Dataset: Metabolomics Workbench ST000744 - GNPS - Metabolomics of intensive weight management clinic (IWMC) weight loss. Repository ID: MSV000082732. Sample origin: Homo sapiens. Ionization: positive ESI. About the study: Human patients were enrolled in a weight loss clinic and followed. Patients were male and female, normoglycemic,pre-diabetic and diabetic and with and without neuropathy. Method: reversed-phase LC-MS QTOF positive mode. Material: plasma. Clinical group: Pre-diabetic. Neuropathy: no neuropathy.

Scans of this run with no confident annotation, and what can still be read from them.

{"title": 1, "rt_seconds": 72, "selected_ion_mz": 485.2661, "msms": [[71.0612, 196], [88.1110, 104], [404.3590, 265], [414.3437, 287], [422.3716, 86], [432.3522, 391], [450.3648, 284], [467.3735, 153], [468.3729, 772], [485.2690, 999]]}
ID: By mass alone: 88.1110 C5H14N+, 71.0612 C3H7N2+. No formula scored well. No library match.

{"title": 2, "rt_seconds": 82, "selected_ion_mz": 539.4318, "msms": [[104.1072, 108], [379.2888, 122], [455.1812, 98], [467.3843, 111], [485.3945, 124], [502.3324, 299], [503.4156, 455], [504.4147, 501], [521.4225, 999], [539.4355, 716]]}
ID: Ion formula probably C32H59O6+. Estimated probability 0.59.
Fragment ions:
467.3843 C32H51O2+ (loss of H8O4)
485.3945 C32H53O3+ (loss of 3 H2O)
521.4225 C32H57O5+ (loss of H2O)
539.4355 C32H59O6+ precursor

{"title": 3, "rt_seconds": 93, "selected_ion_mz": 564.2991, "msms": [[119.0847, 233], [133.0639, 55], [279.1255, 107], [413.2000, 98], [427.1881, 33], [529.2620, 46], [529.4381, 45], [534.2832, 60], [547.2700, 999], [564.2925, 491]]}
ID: Ion formula probably C33H42NO7+. Estimated probability 0.57.
Fragment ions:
119.0847 C9H11+
133.0639 C9H9O+
529.2620 C33H37O6+ (loss of H2O + NH3)
534.2832 C32H40NO6+ (loss of CH2O)
547.2700 C33H39O7+ (loss of NH3)
564.2925 C33H42NO7+ precursor

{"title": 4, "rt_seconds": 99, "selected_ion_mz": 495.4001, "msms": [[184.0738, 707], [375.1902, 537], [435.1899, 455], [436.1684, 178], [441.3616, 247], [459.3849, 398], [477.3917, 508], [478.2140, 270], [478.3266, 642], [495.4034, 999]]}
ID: No formula scored well. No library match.

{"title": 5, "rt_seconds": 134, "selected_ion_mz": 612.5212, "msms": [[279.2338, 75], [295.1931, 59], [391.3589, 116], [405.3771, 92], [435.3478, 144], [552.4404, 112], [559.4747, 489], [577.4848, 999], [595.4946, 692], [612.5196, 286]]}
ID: C36H70NO6+; most likely C36H66O6 as [M+NH4]+. No structure assigned. Estimated probability 0.86.
Fragment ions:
391.3589 C26H47O2+
559.4747 C36H63O4+ (loss of 2 H2O + NH3)
577.4848 C36H65O5+ (loss of H2O + NH3)
595.4946 C36H67O6+ (loss of NH3)
612.5196 C36H70NO6+ precursor

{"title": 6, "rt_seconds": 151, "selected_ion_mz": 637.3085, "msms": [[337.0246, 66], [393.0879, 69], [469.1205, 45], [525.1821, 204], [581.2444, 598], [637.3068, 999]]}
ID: Ion formula probably C33H51O8P2+. Another ion of the same compound would help confirm this. Estimated probability 0.76.
Fragment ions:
393.0879 C15H23O8P2+
469.1205 C21H27O8P2+
525.1821 C25H35O8P2+
581.2444 C29H43O8P2+ (loss of C4H8)
637.3068 C33H51O8P2+ precursor

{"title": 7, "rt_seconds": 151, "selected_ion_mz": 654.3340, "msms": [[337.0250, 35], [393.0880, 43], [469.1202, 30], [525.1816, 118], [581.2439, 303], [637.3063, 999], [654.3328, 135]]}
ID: [M+NH4]+ of C33H50O8P2; best candidate, uncertain: CC(C)(C)c1ccc(OP2(=O)OCC3(CO2)COP(=O)(Oc2ccc(C(C)(C)C)cc2C(C)(C)C)OC3)c(C(C)(C)C)c1. Estimated probability 0.63.
Fragment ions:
525.1816 C25H35O8P2+
581.2439 C29H43O8P2+ (loss of C4H11N)
637.3063 C33H51O8P2+ (loss of NH3)
654.3328 C33H54NO8P2+ precursor
Ranked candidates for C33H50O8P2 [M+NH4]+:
CC(C)(C)c1ccc(OP2(=O)OCC3(CO2)COP(=O)(Oc2ccc(C(C)(C)C)cc2C(C)(C)C)OC3)c(C(C)(C)C)c1: 0.63
something else: 0.37

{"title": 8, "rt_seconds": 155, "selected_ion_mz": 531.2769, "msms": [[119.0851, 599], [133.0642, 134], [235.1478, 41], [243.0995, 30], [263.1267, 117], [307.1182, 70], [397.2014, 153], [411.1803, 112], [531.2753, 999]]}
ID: Ion formula probably C33H39O6+. Another ion of the same compound would help confirm this. Estimated probability 0.59.
Fragment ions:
119.0851 C9H11+
133.0642 C9H9O+
235.1478 C18H19+
243.0995 C15H15O3+
263.1267 C15H19O4+
307.1182 C16H19O6+
397.2014 C24H29O5+
411.1803 C24H27O6+
531.2753 C33H39O6+ precursor

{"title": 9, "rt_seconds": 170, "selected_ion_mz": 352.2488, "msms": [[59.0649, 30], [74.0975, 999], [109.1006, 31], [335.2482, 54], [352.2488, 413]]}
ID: The ion is C20H34NO4+. A better scan would help confirm this. Estimated probability 0.93.
Fragment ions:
74.0975 C4H12N+
352.2488 C20H34NO4+ precursor

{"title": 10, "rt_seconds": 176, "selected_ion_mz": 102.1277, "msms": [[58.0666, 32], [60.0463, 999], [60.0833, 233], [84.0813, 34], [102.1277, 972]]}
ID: Ion formula probably C6H16N+.

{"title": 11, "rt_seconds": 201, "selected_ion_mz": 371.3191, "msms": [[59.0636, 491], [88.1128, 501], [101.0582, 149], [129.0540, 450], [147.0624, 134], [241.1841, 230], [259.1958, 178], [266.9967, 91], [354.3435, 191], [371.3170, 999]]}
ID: Ion formula probably C22H43O4+. A better scan would help confirm this.

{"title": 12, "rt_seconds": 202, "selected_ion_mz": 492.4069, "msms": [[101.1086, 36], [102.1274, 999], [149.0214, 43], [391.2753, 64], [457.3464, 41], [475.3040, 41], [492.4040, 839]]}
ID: Ion formula probably C30H54NO4+. A better scan would help confirm this. Estimated probability 0.71.
Fragment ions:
102.1274 C6H16N+
492.4040 C30H54NO4+ precursor

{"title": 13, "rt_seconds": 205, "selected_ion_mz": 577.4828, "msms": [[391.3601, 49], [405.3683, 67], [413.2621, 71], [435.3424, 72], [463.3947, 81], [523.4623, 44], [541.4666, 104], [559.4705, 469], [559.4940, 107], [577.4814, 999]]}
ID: Ion formula probably C36H65O5+. A better scan would help confirm this. Estimated probability 0.74.
Fragment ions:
463.3947 C33H51O+
559.4705 C36H63O4+ (loss of H2O)
577.4814 C36H65O5+ precursor

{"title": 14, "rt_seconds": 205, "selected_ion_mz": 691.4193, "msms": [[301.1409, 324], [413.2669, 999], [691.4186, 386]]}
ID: Ion formula probably C40H60NaO8+. A better scan would help confirm this. Estimated probability 0.81.

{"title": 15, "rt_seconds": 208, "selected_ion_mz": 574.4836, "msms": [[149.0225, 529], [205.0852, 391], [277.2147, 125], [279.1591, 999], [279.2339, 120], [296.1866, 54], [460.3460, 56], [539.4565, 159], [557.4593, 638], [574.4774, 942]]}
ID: Ion formula probably C36H64NO4+. Estimated probability 0.65.
Fragment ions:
149.0225 C8H5O3+
205.0852 C12H13O3+
277.2147 C18H29O2+
279.1591 C16H23O4+
296.1866 C16H26NO4+
557.4593 C36H61O4+ (loss of NH3)
574.4774 C36H64NO4+ precursor

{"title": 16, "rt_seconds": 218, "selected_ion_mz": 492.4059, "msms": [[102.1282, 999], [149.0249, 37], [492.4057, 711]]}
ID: Ion formula probably C30H54NO4+. Estimated probability 0.81.

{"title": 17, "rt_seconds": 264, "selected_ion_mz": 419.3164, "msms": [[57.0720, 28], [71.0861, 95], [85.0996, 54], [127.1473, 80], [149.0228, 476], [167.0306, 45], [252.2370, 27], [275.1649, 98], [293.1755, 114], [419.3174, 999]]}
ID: Likely Diisononyl phthalate, CC(C)CCCCCCOC(=O)c1ccccc1C(=O)OCCCCCCC(C)C or a close isomer (C26H42O4, [M+H]+). Estimated probability 0.76.
Fragment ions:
71.0861 C5H11+
127.1473 C9H19+
149.0228 C8H5O3+
275.1649 C17H23O3+
293.1755 C17H25O4+
419.3174 C26H43O4+ precursor
Ranked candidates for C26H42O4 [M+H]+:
Diisononyl phthalate, CC(C)CCCCCCOC(=O)c1ccccc1C(=O)OCCCCCCC(C)C: 0.76
Bis(3,5,5-trimethylhexyl) phthalate, CC(CCOC(=O)c1ccccc1C(=O)OCCC(C)CC(C)(C)C)CC(C)(C)C: 0.08
something else: 0.16

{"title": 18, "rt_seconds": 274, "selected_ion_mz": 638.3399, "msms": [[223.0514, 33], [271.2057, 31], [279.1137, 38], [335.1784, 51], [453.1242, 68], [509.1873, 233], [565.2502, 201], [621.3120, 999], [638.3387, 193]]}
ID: Ion formula probably C33H54NO7P2+. Estimated probability 0.59.
Fragment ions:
453.1242 C21H27O7P2+
509.1873 C25H35O7P2+
565.2502 C29H43O7P2+ (loss of C4H11N)
621.3120 C33H51O7P2+ (loss of NH3)
638.3387 C33H54NO7P2+ precursor
Ranked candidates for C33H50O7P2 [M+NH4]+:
CC(C)(C)c1ccc(OP2OCC3(CO2)COP(=O)(Oc2ccc(C(C)(C)C)cc2C(C)(C)C)OC3)c(C(C)(C)C)c1: 0.39
something else: 0.61

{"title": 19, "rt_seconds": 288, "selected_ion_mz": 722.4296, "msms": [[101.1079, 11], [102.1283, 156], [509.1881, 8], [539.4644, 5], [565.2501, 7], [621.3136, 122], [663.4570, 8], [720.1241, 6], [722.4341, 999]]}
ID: By mass alone: 102.1283 C6H16N+, 101.1079 C5H13N2+. No formula scored well. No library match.

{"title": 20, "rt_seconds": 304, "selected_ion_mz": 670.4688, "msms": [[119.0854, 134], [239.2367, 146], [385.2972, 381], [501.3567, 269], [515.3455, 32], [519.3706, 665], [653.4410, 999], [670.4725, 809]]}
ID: Ion formula probably C40H64NO7+. Estimated probability 0.62.
Fragment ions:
119.0854 C9H11+
239.2367 C16H31O+
501.3567 C31H49O5+
653.4410 C40H61O7+ (loss of NH3)
670.4725 C40H64NO7+ precursor

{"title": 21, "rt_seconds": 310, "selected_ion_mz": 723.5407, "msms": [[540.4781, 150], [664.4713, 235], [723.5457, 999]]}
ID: Tentatively the lipid SM 34:2;O2 (C39H77N2O6P, [M+Na]+). Estimated probability 0.56.
Fragment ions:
664.4713 C36H68NNaO6P+ (loss of C3H9N)
723.5457 C39H77N2NaO6P+ precursor

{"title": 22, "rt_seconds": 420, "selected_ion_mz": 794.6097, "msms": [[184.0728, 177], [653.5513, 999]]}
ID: Tentatively the lipid PC O-38:5 (C46H84NO7P, [M+H]+). Estimated probability 0.50.
Fragment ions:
184.0728 C5H15NO4P+

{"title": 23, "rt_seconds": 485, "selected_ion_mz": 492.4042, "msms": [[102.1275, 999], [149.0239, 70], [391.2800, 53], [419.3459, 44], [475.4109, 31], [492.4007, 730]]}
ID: Ion formula probably C30H54NO4+. A better scan would help confirm this. Estimated probability 0.71.
Fragment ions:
102.1275 C6H16N+
149.0239 C8H5O3+
492.4007 C30H54NO4+ precursor

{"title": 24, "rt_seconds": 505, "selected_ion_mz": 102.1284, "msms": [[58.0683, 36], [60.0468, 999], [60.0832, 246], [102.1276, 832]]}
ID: Ion formula probably C6H16N+. Some main peaks are unassigned, so the spectrum may be mixed.

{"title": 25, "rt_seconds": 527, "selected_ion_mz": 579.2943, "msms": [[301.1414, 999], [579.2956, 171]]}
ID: Ion formula probably C32H44NaO8+. A better scan would help confirm this. Estimated probability 0.76.

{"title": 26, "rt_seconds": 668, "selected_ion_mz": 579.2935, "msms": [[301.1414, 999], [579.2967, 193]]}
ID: Ion formula probably C32H44NaO8+. Estimated probability 0.82.

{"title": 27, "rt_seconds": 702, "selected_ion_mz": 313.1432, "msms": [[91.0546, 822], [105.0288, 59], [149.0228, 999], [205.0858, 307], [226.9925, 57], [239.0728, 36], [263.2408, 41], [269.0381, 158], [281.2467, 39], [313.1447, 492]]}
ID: Likely Benzyl butyl phthalate, CCCCOC(=O)c1ccccc1C(=O)OCc1ccccc1 or a close isomer (C19H20O4, [M+H]+). Likely class: Benzene and substituted derivatives. Estimated probability 0.79.
Fragment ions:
91.0546 C7H7+
149.0228 C8H5O3+
205.0858 C12H13O3+
313.1447 C19H21O4+ precursor
Ranked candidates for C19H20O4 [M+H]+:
Benzyl butyl phthalate, CCCCOC(=O)c1ccccc1C(=O)OCc1ccccc1: 0.44
something else: 0.56
